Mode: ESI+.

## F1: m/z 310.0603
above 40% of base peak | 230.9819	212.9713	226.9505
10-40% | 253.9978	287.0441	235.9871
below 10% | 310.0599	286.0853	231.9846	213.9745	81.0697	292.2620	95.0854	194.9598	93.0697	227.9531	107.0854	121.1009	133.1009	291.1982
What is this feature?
Likely inorganic or metal-containing ion. Observed at 5.1 min.

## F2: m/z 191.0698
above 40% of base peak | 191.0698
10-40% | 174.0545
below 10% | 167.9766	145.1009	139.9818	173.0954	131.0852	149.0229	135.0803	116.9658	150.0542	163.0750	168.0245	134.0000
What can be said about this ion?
Composition C11H11O3+; not identified further. A better scan would help confirm this. Observed at 5.1 min.

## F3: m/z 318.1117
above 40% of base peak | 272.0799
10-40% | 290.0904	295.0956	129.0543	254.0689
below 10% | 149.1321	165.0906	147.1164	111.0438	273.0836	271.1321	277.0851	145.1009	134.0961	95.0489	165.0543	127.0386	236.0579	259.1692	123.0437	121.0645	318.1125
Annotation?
Small ions: 149.1321 C11H17+, 147.1164 C11H15+, 145.1009 C11H13+, 129.0543 C6H9O3+, 111.0438 C6H7O2+. Formula: undetermined. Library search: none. Observed at 5.1 min.

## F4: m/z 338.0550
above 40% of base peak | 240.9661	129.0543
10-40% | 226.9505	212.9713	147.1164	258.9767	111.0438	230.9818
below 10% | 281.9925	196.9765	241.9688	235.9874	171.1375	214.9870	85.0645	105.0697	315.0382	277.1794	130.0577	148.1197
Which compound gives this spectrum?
Likely inorganic or metal-containing ion. A better scan would help confirm this. Observed at 5.2 min.

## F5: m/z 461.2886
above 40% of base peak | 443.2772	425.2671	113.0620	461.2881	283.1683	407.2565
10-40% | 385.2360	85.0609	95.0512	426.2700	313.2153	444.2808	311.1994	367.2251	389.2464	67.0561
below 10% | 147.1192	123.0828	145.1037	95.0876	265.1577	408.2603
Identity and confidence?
Likely formula C27H40O6 ([M+H]+, ion C27H41O6+). Observed at 5.2 min.
Fragment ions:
283.1683 C19H23O2+ (loss of C8H18O4)
311.1994 C21H27O2+ (loss of C6H14O4)
313.2153 C21H29O2+ (loss of C6H12O4)
367.2251 C24H31O3+ (loss of C3H10O3)
385.2360 C24H33O4+ (loss of C3H8O2)
389.2464 C27H33O2+ (loss of H8O4)
407.2565 C27H35O3+ (loss of 3 H2O)
425.2671 C27H37O4+ (loss of 2 H2O)
443.2772 C27H39O5+ (loss of H2O)
461.2881 precursor

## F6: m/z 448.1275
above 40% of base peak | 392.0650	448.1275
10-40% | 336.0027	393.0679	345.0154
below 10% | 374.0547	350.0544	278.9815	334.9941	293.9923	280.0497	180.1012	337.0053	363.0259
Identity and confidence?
Likely metal adduct ion. Observed at 5.2 min.

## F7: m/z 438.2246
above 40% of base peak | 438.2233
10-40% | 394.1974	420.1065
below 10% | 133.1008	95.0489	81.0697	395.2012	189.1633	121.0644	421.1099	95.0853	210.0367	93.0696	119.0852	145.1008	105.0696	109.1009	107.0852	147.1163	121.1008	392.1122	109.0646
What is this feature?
Likely formula C24H33NO5 ([M+Na]+, ion C24H33NNaO5+). Observed at 5.3 min.
Fragment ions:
81.0697 C6H9+
93.0696 C7H9+
95.0489 C6H7O+
95.0853 C7H11+
105.0696 C8H9+
107.0852 C8H11+
109.0646 C7H9O+
109.1009 C8H13+
119.0852 C9H11+
121.0644 C8H9O+
121.1008 C9H13+
133.1008 C10H13+
145.1008 C11H13+
147.1163 C11H15+
189.1633 C14H21+
210.0367 C7H9NNaO5+
394.1974 C22H29NNaO4+ (loss of C2H4O)
438.2233 precursor

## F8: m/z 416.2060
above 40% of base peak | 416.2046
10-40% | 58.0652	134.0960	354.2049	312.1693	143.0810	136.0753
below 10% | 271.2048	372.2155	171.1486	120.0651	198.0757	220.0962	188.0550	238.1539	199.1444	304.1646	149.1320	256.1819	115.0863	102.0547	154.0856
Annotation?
Likely formula C23H29NO6 ([M+H]+, ion C23H30NO6+). A better scan would help confirm this. Observed at 5.4 min.
Fragment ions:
58.0652 C3H8N+
102.0547 C4H8NO2+
120.0651 C4H10NO3+
134.0960 C9H12N+
136.0753 C8H10NO+
149.1320 C11H17+
154.0856 C8H12NO2+
188.0550 C7H10NO5+
198.0757 C9H12NO4+
220.0962 C12H14NO3+ (loss of C11H16O3)
256.1819 C18H24O+•
271.2048 C19H27O+ (loss of C4H3NO5)
354.2049 C22H28NO3+ (loss of CH2O3)
372.2155 C22H30NO4+ (loss of CO2)
416.2046 precursor

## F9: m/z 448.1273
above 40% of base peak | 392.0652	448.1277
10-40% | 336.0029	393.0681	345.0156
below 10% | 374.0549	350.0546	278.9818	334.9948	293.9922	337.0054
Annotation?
Likely metal adduct ion. Observed at 5.4 min.

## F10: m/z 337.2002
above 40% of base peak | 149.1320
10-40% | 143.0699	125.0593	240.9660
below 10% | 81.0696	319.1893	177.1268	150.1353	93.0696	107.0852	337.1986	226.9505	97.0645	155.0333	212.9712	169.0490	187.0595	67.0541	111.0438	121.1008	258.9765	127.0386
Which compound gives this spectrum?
Likely formula C19H28O5 ([M+H]+, ion C19H29O5+). Observed at 5.4 min.
Fragment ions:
81.0696 C6H9+
93.0696 C7H9+
97.0645 C6H9O+
107.0852 C8H11+
125.0593 C7H9O2+
143.0699 C7H11O3+ (loss of C12H18O2)
149.1320 C11H17+ (loss of C8H12O5)
177.1268 C12H17O+ (loss of C7H12O4)
319.1893 C19H27O4+ (loss of H2O)
337.1986 precursor

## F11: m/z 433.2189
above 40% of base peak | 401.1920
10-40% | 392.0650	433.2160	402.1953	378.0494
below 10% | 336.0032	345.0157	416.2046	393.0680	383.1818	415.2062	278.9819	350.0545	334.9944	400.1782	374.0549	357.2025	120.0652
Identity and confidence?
Best ion formula, uncertain: C22H34NaO7+. Observed at 5.4 min.
Fragment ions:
401.1920 C21H30NaO6+ (loss of CH4O)
433.2160 precursor

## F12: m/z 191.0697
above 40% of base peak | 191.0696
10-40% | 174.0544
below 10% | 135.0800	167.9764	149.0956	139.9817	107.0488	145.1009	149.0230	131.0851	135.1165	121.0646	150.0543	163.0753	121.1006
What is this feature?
Likely calcium adduct ion: CaC5H15N2O3+. Observed at 5.5 min.

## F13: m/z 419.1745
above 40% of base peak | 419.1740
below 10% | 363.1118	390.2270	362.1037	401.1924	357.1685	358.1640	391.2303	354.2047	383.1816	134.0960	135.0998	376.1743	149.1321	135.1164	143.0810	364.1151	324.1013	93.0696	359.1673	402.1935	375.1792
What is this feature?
Neutral losses: C4H8 to 363.1118. Small ions: 149.1321 C11H17+, 143.0810 C6H11N2O2+, 135.1164 C10H15+, 134.0960 C9H12N+, 93.0696 C7H9+. Formula: undetermined. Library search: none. Observed at 5.5 min.

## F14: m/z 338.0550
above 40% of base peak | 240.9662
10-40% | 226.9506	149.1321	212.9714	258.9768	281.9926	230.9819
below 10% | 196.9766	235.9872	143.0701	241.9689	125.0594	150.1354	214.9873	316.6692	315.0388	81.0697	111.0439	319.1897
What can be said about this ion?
Likely inorganic or metal-containing ion. A better scan would help confirm this. Observed at 5.5 min.

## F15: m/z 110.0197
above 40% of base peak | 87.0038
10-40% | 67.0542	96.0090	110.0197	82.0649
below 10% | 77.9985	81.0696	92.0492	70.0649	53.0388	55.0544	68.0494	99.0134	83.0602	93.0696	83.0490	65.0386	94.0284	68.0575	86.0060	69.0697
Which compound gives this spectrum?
Formula: undetermined. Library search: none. Observed at 5.6 min.

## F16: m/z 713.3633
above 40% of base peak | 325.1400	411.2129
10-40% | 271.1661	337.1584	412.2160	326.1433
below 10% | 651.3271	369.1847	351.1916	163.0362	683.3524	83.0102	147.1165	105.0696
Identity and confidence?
Tentative formulas, best first: C33H58N2NaO11S+ (100% of fragment height). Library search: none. Observed at 5.6 min.

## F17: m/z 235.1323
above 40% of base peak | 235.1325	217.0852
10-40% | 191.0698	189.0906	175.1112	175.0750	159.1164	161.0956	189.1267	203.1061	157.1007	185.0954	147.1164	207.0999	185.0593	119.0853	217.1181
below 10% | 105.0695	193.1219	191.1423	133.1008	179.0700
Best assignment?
Composition C14H19O3+; not identified further. Class: Pyrans. Observed at 5.6 min.
Chance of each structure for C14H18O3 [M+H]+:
Phomenin B, CC=C(C)C=C(C)c1cc(OC)c(C)c(=O)o1 0.11
CC=C(C)C=C(C)c1oc(=O)cc(OC)c1C 0.07
not listed 0.82
Fragment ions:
105.0695 C8H9+ (loss of C6H10O3)
119.0853 C9H11+ (loss of C5H8O3)
133.1008 C10H13+ (loss of C4H6O3)
147.1164 C11H15+ (loss of C3H4O3)
157.1007 C12H13+ (loss of C2H6O3)
159.1164 C12H15+ (loss of C2H4O3)
161.0956 C11H13O+ (loss of C3H6O2)
175.0750 C11H11O2+ (loss of C3H8O)
175.1112 C12H15O+ (loss of C2H4O2)
179.0700 C10H11O3+ (loss of C4H8)
185.0954 C13H13O+ (loss of CH6O2)
189.0906 C12H13O2+ (loss of C2H6O)
189.1267 C13H17O+ (loss of CH2O2)
191.0698 C11H11O3+ (loss of C3H8)
191.1423 C13H19O+ (loss of CO2)
193.1219 C12H17O2+ (loss of C2H2O)
203.1061 C13H15O2+ (loss of CH4O)
235.1325 precursor

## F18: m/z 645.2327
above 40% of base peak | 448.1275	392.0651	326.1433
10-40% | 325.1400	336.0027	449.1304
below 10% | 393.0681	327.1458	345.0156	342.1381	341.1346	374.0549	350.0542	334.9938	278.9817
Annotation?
Best ion formula, uncertain: C33H39O13+. The selected precursor is its M+2 isotope peak. Observed at 5.7 min.

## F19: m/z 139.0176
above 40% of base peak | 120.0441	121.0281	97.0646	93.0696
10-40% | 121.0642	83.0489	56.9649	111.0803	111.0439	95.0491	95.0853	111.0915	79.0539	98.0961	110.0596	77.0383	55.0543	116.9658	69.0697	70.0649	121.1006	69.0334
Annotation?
Likely calcium adduct ion: CaC4H7N2O+. A better scan would help confirm this. Observed at 5.7 min.

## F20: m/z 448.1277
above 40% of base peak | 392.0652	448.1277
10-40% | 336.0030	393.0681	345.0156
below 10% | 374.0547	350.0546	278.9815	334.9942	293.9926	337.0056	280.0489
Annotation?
Likely metal adduct ion. Observed at 5.8 min.

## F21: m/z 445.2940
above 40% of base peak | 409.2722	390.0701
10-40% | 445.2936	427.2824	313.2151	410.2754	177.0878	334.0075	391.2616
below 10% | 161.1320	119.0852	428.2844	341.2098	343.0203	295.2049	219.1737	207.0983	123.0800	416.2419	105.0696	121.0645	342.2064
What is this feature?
Likely formula C27H40O5 ([M+H]+, ion C27H41O5+). Observed at 5.8 min.
Fragment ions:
105.0696 C8H9+
119.0852 C9H11+
121.0645 C8H9O+
123.0800 C8H11O+
161.1320 C12H17+
219.1737 C15H23O+
295.2049 C21H27O+ (loss of C6H14O4)
313.2151 C21H29O2+ (loss of C6H12O3)
341.2098 C22H29O3+ (loss of C5H12O2)
391.2616 C27H35O2+ (loss of 3 H2O)
409.2722 C27H37O3+ (loss of 2 H2O)
427.2824 C27H39O4+ (loss of H2O)
445.2936 precursor

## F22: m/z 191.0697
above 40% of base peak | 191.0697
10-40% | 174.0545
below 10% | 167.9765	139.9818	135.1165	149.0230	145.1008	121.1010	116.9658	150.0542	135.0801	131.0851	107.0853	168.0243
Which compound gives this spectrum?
Likely calcium adduct ion: CaC5H15N2O3+. Observed at 5.9 min.

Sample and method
Source: Alternaria
Instrument: Q Exactive
Study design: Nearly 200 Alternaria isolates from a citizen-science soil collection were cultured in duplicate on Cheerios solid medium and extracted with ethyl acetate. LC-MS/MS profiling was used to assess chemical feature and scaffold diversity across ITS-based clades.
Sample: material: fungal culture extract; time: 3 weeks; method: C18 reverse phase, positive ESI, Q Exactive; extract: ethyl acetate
Project: Chemical and Genetic Fungal Diversity
